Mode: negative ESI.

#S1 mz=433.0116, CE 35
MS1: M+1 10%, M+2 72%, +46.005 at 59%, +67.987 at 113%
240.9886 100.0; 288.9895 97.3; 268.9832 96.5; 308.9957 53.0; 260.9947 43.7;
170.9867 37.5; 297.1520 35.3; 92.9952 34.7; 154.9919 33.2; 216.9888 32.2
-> Likely metal adduct ion. RT = 757 s

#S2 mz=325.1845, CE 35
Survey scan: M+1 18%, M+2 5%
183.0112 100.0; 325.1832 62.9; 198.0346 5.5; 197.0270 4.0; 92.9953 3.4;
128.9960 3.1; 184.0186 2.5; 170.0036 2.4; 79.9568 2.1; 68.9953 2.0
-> Tentatively 4-dodecan-6-ylbenzenesulfonic acid, CCCCCCC(CCCCC)c1ccc(S(=O)(=O)O)cc1 or a related isomer (C18H30O3S, [M-H]-). RT = 760 s.
Ranked candidates for C18H30O3S [M-H]-: 4-dodecan-3-ylbenzenesulfonic acid, CCCCCCCCCC(CC)c1ccc(S(=O)(=O)O)cc1 (0.30); 4-dodecan-2-ylbenzenesulfonic acid, CCCCCCCCCCC(C)c1ccc(S(=O)(=O)O)cc1 (0.09); 4-dodecan-6-ylbenzenesulfonic acid, CCCCCCC(CCCCC)c1ccc(S(=O)(=O)O)cc1 (0.03); 4-(4,6,8-trimethylnonan-3-yl)benzenesulfonic acid, CCC(c1ccc(S(=O)(=O)O)cc1)C(C)CC(C)CC(C)C (0.03); not listed (0.55)

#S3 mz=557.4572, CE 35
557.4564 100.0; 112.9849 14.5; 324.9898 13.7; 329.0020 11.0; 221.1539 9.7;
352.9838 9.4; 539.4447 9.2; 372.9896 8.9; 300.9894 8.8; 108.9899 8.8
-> The ion is C36H61O4-. This scan alone may not settle the call. The spectrum may be mixed. RT = 771 s

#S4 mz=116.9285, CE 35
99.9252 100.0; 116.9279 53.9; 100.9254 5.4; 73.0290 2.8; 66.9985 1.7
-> Likely inorganic or metal-containing ion. This scan alone may not settle the call. RT = 773 s

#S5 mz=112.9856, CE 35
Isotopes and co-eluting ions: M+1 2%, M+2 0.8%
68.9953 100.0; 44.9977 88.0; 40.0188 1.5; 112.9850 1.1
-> [M-H]- of C2HF3O2, probably Trifluoroacetic acid, O=C(O)C(F)(F)F. RT = 774 s.
Ranked candidates for C2HF3O2 [M-H]-: Trifluoroacetic acid, O=C(O)C(F)(F)F (0.81); not listed (0.19)

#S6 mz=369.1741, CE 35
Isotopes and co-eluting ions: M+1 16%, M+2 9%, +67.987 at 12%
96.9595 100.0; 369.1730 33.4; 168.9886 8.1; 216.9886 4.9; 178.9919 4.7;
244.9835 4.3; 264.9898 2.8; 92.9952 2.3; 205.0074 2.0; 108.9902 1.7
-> Tentatively epiandrosterone sulfate, CC12CCC3C(CCC4CC(OS(=O)(=O)O)CCC43C)C1CCC2=O or a related isomer (C19H30O5S, [M-H]-). RT = 775 s.
Ranked candidates for C19H30O5S [M-H]-: epiandrosterone sulfate, CC12CCC3C(CCC4CC(OS(=O)(=O)O)CCC43C)C1CCC2=O (0.32); 4-androsten-3beta,17beta-diol 17-sulfate, CC12CCC(O)C=C1CCC1C2CCC2(C)C(OS(=O)(=O)O)CCC12 (0.07); CC12CCCCC1=CCC1C2CCC2(C(O)OS(=O)(=O)O)CCCC12 (0.05); not listed (0.56)

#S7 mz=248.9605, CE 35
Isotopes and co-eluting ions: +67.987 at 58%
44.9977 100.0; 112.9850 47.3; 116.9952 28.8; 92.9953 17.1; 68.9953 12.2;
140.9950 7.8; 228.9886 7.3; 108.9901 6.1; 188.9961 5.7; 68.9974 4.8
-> Reads as salt cluster ion (C4O4F6Na-). RT = 777 s

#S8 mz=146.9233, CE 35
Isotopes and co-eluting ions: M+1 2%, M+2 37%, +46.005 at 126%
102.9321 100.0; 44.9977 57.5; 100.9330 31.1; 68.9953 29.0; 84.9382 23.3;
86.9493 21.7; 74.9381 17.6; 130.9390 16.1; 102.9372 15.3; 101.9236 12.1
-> Likely inorganic or metal-containing ion. RT = 778 s

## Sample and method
Organism: Homo sapiens
Mass spectrometer: Thermo Orbitrap Fusion Lumos Tribrid
This injection: clinical group: leukemia, long-term responder to CD19 CAR T therapy; treatment: CD19 CAR T cell therapy; method: reversed-phase negative; material: bone marrow serum; time: day 28 after CAR T infusion; outcome: Long-term responders
Dataset: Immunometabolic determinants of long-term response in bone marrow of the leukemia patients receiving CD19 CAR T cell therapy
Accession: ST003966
